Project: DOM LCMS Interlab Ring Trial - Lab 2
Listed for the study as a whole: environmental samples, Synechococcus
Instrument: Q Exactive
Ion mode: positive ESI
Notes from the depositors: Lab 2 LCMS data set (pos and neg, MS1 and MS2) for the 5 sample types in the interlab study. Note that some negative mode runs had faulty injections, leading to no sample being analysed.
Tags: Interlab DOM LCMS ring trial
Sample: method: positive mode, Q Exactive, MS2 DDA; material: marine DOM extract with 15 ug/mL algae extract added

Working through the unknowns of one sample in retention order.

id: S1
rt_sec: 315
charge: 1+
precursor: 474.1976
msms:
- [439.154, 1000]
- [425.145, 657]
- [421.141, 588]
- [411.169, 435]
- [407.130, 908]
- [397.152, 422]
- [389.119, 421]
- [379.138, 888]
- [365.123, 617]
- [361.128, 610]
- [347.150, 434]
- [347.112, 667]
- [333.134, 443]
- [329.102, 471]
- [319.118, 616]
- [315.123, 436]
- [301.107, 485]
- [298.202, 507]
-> Ion formula C21H32NO11+; adduct and structure open. Confidence 0.97.
Peaks:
- 425.145 C20H25O10+ (CH7NO lost)
- 379.138 C19H23O8+ (C2H9NO3 lost)
- 365.123 C18H21O8+ (C3H11NO3 lost)
- 361.128 C19H21O7+ (C2H11NO4 lost)
- 347.150 C19H23O6+ (C2H9NO5 lost)
- 347.112 C18H19O7+ (C3H13NO4 lost)
- 333.134 C18H21O6+ (C3H11NO5 lost)
- 329.102 C18H17O6+ (C3H15NO5 lost)
- 315.123 C18H19O5+ (C3H13NO6 lost)
- 298.202 C16H28NO4+ (C5H4O7 lost)

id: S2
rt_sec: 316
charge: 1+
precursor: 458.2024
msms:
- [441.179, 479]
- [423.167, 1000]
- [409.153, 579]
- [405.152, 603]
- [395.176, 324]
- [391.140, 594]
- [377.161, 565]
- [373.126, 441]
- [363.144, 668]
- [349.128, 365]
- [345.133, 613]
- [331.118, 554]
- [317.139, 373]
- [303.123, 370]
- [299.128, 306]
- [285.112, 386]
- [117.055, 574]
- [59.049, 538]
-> Ion formula C21H32NO10+; adduct and structure open.

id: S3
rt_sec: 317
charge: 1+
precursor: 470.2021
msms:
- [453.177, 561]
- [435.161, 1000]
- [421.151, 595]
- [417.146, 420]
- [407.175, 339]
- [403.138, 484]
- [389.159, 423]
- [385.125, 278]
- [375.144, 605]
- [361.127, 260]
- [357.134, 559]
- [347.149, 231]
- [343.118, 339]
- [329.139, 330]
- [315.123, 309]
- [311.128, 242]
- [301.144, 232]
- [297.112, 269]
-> Likely formula C22H28O10 ([M+NH4]+, ion C22H32NO10+). Confidence 0.94.
Peaks:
- 453.177 C22H29O10+ (NH3 lost)
- 403.138 C21H23O8+ (CH9NO2 lost)
- 389.159 C21H25O7+ (CH7NO3 lost)
- 375.144 C20H23O7+ (C2H9NO3 lost)
- 357.134 C20H21O6+ (C2H11NO4 lost)
- 347.149 C19H23O6+ (C3H9NO4 lost)
- 343.118 C19H19O6+ (C3H13NO4 lost)
- 329.139 C19H21O5+ (C3H11NO5 lost)
- 311.128 C19H19O4+ (C3H13NO6 lost)
- 301.144 C18H21O4+ (C4H11NO6 lost)

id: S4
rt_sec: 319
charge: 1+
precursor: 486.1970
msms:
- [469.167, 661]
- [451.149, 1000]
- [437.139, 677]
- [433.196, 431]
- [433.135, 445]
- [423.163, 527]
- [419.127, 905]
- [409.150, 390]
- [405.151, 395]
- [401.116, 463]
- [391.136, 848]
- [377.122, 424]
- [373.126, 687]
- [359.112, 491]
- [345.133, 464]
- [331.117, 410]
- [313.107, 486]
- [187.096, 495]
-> Likely formula C22H28O11 ([M+NH4]+, ion C22H32NO11+).

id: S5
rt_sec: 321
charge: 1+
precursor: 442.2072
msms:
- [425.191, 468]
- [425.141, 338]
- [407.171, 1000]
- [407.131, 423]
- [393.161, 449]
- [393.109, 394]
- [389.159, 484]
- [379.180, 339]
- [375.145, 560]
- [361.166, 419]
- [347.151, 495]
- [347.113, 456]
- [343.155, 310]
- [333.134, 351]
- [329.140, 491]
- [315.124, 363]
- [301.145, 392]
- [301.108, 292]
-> Likely formula C21H28O9 ([M+NH4]+, ion C21H32NO9+).

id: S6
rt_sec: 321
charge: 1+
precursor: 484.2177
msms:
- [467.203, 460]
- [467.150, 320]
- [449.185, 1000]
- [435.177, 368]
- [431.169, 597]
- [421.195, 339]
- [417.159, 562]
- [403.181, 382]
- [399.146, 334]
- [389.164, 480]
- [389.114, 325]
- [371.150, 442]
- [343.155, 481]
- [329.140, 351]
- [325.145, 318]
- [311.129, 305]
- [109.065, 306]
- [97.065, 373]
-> Tentative composition C23H34NO10+.

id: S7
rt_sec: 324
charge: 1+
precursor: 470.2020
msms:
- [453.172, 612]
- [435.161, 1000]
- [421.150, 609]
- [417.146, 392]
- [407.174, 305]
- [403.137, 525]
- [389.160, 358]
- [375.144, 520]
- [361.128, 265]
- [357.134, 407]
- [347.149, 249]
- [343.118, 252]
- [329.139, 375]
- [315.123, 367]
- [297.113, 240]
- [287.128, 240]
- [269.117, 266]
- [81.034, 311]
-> Likely formula C22H28O10 ([M+NH4]+, ion C22H32NO10+). Confidence 0.92.
Peaks:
- 421.150 C21H25O9+ (CH7NO lost)
- 389.160 C21H25O7+ (CH7NO3 lost)
- 375.144 C20H23O7+ (C2H9NO3 lost)
- 361.128 C19H21O7+ (C3H11NO3 lost)
- 357.134 C20H21O6+ (C2H11NO4 lost)
- 347.149 C19H23O6+ (C3H9NO4 lost)
- 343.118 C19H19O6+ (C3H13NO4 lost)
- 329.139 C19H21O5+ (C3H11NO5 lost)
- 287.128 C17H19O4+ (C5H13NO6 lost)
- 81.034 C5H5O+

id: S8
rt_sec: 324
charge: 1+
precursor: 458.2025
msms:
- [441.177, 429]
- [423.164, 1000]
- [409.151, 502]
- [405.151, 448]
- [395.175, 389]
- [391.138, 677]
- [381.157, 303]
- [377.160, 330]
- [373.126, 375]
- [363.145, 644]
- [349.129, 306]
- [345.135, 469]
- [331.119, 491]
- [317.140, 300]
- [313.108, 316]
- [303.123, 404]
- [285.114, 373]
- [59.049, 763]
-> Likely formula C21H28O10 ([M+NH4]+, ion C21H32NO10+).
